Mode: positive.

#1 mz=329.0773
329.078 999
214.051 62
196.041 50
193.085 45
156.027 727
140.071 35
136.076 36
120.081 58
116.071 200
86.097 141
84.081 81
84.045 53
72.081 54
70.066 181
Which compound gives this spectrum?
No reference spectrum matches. Tentative formulas, best first: C11H18N2NaO6S+, score 0.20. Fragments with one fitting formula: 120.081 C8H10N+, 116.071 C5H10NO2+, 86.097 C5H12N+, 84.081 C5H10N+, 84.045 C4H6NO+. Observed at 8.8 min.

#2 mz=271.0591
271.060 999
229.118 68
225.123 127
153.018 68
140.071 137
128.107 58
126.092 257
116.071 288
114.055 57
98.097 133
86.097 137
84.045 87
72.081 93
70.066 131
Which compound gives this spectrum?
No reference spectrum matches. Tentative formulas, best first: C9H12N4O4P+, score 0.21. Fragments with one fitting formula: 140.071 C7H10NO2+, 126.092 C7H12NO+, 116.071 C5H10NO2+, 114.055 C5H8NO2+, 86.097 C5H12N+, 84.045 C4H6NO+. Observed at 8.8 min.

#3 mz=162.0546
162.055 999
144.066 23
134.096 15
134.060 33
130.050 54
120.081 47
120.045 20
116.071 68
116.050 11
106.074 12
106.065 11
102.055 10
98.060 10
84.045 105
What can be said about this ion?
Best ion formula, uncertain: C9H8NO2+. Observed at 8.8 min.

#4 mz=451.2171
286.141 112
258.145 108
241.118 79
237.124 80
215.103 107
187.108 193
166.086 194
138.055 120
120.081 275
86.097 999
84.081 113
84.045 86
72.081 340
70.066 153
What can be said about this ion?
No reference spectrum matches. No confident formula. Fragments with one fitting formula: 138.055 C7H8NO2+, 120.081 C8H10N+, 86.097 C5H12N+, 84.081 C5H10N+. Observed at 8.8 min.

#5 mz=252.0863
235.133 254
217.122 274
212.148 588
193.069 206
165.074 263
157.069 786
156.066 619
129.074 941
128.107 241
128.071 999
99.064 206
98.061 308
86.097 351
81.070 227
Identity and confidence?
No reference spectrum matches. No confident formula. Fragments with one fitting formula: 156.066 C7H10NO3+, 128.107 C7H14NO+, 128.071 C6H10NO2+, 98.061 C5H8NO+, 86.097 C5H12N+, 81.070 C6H9+. Observed at 8.8 min.

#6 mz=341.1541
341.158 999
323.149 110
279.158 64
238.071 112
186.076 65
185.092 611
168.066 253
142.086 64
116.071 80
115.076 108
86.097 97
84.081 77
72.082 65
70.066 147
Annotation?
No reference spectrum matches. No confident formula. Fragments with one fitting formula: 168.066 C8H10NO3+, 142.086 C7H12NO2+, 116.071 C5H10NO2+, 115.076 C6H11O2+, 86.097 C5H12N+, 84.081 C5H10N+. Observed at 8.9 min.

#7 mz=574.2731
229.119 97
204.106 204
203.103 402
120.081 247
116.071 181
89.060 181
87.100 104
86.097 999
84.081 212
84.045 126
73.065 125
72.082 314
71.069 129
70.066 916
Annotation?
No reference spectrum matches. No confident formula. Fragments with one fitting formula: 120.081 C8H10N+, 116.071 C5H10NO2+, 86.097 C5H12N+, 84.081 C5H10N+. Observed at 8.9 min.

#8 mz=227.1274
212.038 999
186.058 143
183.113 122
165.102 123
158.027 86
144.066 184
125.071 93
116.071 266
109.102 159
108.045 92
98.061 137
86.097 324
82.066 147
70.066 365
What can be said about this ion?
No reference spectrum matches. No confident formula. Fragments with one fitting formula: 165.102 C9H13N2O+, 109.102 C8H13+, 86.097 C5H12N+, 82.066 C5H8N+. Observed at 8.8 min.

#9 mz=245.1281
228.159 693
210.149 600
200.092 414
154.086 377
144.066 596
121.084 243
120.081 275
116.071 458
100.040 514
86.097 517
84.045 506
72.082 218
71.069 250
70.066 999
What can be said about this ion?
Best ion formula, uncertain: C14H17N2O2+. Observed at 8.8 min.
Fragment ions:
m/z 154.086 C8H12NO2+
m/z 120.081 C8H10N+
m/z 116.071 C5H10NO2+
m/z 100.040 C4H6NO2+
m/z 86.097 C5H12N+
m/z 84.045 C4H6NO+
m/z 72.082 C4H10N+
m/z 70.066 C4H8N+

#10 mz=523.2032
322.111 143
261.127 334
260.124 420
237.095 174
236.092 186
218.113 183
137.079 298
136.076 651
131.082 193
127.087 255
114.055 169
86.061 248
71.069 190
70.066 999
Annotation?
Likely formula C23H30N4O10 ([M+H]+, ion C23H31N4O10+). Observed at 8.8 min.
Fragment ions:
m/z 261.127 C19H17O+
m/z 260.124 C10H18N3O5+
m/z 236.092 C12H14NO4+
m/z 218.113 C8H16N3O4+
m/z 136.076 C8H10NO+
m/z 131.082 C5H11N2O2+
m/z 127.087 C6H11N2O+
m/z 114.055 C5H8NO2+
m/z 86.061 C4H8NO+
m/z 70.066 C4H8N+
Chance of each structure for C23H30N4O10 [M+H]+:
O=C(O)CCC(=O)NC(Cc1ccc(O)cc1)C(=O)NCC(=O)N1CCCC1C(=O)NC(CO)C(=O)O (in silico) 0.18
none of these 0.82

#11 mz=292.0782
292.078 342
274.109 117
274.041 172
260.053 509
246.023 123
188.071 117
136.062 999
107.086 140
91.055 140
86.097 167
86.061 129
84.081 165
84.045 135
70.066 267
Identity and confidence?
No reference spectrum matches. No confident formula. Neutral losses: CH4O to 260.053. Fragments with one fitting formula: 136.062 C5H6N5+, 107.086 C8H11+, 91.055 C7H7+, 86.097 C5H12N+, 86.061 C4H8NO+, 84.081 C5H10N+, 84.045 C4H6NO+. Observed at 8.9 min.

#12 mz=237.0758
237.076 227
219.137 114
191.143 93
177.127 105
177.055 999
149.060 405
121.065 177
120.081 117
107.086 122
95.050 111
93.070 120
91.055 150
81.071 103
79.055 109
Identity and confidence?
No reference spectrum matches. Tentative formulas, best first: C12H13O5+, score 0.87. Top candidate: [M+H]+ of C12H12O5. Assuming C12H13O5+: assigned ions: 177.055 C10H9O3+, 149.060 C9H9O2+, 121.065 C8H9O+, 107.086 C8H11+, 95.050 C6H7O+, 93.070 C7H9+, 91.055 C7H7+, 81.071 C6H9+, 79.055 C6H7+. Neutral losses: C2H4O2 to 177.055. Observed at 8.8 min.

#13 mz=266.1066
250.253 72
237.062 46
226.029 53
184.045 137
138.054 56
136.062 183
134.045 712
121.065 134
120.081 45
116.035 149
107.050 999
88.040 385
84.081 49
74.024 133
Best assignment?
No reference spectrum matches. No confident formula. Fragments with one fitting formula: 136.062 C5H6N5+, 121.065 C8H9O+, 116.035 C4H6NO3+, 107.050 C7H7O+, 88.040 C3H6NO2+. Observed at 8.8 min.

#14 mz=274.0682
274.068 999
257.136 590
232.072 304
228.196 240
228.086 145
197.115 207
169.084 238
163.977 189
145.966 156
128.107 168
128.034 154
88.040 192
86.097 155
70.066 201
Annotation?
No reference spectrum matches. No confident formula. Fragments with one fitting formula: 128.034 C5H6NO3+, 88.040 C3H6NO2+, 86.097 C5H12N+. Observed at 8.8 min.

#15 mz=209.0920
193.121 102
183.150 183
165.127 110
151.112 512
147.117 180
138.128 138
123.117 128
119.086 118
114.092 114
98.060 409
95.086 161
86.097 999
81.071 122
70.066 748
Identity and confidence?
Likely formula C10H12N2O3 ([M+H]+, ion C10H13N2O3+). Observed at 8.9 min.

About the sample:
Organism or sample type: Streptomyces clavuligerus
Sample metadata: strain: ATCC 27064
Study: Streptomyces clavuligerus Lab
Keywords: Specialized metabolites
Accession: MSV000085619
